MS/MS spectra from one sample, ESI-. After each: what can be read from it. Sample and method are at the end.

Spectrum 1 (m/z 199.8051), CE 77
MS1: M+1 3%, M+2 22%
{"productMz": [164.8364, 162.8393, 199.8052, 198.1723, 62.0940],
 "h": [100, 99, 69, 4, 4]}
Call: Reads as inorganic or metal-containing ion. Retention 7.5 min.

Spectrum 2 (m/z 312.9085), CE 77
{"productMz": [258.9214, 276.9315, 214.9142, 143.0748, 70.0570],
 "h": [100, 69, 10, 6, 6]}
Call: Likely silver adduct ion: AgC8H4N3O2S-. Retention 7.5 min.

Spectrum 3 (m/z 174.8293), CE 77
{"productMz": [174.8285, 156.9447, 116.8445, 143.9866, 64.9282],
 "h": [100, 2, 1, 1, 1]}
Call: Reads as inorganic or metal-containing ion. Retention 7.5 min.

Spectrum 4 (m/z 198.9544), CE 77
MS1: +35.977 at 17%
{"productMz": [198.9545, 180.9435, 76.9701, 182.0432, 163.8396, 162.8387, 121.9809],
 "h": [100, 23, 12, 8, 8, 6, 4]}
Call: Reads as inorganic or metal-containing ion. Retention 7.5 min.

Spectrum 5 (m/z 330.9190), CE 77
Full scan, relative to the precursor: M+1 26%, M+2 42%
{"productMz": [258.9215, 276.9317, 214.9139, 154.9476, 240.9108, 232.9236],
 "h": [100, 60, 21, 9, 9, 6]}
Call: Reads as inorganic or metal-containing ion. Retention 7.5 min.

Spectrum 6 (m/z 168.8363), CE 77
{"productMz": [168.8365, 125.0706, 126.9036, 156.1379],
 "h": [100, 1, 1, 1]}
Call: Reads as inorganic or metal-containing ion. This scan alone may not settle the call. Retention 7.5 min.

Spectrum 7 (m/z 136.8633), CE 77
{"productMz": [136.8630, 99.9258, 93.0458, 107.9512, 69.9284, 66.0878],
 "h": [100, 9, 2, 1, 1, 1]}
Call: Reads as inorganic or metal-containing ion. This scan alone may not settle the call. The spectrum may be mixed. Retention 7.5 min.

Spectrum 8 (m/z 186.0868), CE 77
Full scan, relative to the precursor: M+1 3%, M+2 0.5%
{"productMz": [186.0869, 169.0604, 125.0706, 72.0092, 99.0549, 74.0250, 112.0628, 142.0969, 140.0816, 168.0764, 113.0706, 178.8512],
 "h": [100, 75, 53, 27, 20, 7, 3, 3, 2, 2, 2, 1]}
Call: Mass differences fit NH3 to 169.0604. Retention 7.5 min.

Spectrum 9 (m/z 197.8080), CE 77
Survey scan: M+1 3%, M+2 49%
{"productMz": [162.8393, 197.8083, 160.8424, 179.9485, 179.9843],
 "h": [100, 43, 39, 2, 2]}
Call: Reads as inorganic or metal-containing ion. Retention 7.5 min.

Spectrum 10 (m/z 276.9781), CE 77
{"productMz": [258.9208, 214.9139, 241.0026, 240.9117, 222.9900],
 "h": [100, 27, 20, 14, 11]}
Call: Reads as inorganic or metal-containing ion. Retention 7.5 min.

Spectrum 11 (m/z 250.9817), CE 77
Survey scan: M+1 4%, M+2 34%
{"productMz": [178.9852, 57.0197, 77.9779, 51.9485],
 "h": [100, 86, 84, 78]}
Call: Reads as inorganic or metal-containing ion. Retention 7.5 min.

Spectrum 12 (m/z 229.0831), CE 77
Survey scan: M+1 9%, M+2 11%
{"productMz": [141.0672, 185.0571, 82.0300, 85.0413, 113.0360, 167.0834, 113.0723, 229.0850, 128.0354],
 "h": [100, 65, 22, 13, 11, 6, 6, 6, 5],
 "ann": ["C6H9N2O2-", "C7H9N2O4-", "C4H4NO-", "C3H5N2O-", "C4H5N2O2-", "C8H11N2O2-", "C5H9N2O-", "C9H13N2O5- precursor", "C5H6NO3-"]}
Call: [M-H]- of C9H14N2O5; probably CC(O)C(NC(=O)C1CCC(=O)N1)C(=O)O or a near isomer. Likely class: Carboxylic acids and derivatives. Retention 7.5 min.
Ranked candidates for C9H14N2O5 [M-H]-: CC(O)C(NC(=O)C1CCC(=O)N1)C(=O)O, p=0.73; other, p=0.27

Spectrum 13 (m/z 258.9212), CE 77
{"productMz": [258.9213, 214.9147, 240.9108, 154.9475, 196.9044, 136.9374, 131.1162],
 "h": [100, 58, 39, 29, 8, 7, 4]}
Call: Reads as inorganic or metal-containing ion. Retention 7.5 min.

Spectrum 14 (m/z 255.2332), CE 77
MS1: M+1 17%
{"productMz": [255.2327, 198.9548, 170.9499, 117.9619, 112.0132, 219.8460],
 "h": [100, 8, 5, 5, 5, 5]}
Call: Composition C16H31O2-; not identified further. Retention 7.5 min.

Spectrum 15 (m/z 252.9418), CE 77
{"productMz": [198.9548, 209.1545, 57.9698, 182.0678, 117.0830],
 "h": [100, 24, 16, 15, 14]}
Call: Reads as inorganic or metal-containing ion. This scan alone may not settle the call. The spectrum may be mixed. Retention 7.5 min.

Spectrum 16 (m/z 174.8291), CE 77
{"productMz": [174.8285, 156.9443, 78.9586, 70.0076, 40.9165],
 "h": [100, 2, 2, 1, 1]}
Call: Reads as inorganic or metal-containing ion. Retention 7.5 min.

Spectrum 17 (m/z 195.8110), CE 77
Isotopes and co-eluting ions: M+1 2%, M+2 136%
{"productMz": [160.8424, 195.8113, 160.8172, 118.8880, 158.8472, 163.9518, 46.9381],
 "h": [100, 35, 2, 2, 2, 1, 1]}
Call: Reads as inorganic or metal-containing ion. Retention 7.5 min.

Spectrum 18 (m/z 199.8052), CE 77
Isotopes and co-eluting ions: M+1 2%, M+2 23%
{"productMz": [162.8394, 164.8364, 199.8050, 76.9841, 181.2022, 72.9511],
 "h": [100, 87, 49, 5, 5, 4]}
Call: Reads as inorganic or metal-containing ion. This scan alone may not settle the call. Retention 7.5 min.

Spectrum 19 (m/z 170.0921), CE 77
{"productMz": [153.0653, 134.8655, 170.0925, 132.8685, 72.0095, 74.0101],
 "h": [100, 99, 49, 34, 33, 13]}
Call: Mass differences fit NH3 to 153.0653. Retention 7.6 min.

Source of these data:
Source: Escherichia coli
MS platform: Thermo Orbitrap Exploris 240
This injection: dose: 4x MIC; time: 2 h; material: bacterial cell pellet; strain: clinical isolate
Data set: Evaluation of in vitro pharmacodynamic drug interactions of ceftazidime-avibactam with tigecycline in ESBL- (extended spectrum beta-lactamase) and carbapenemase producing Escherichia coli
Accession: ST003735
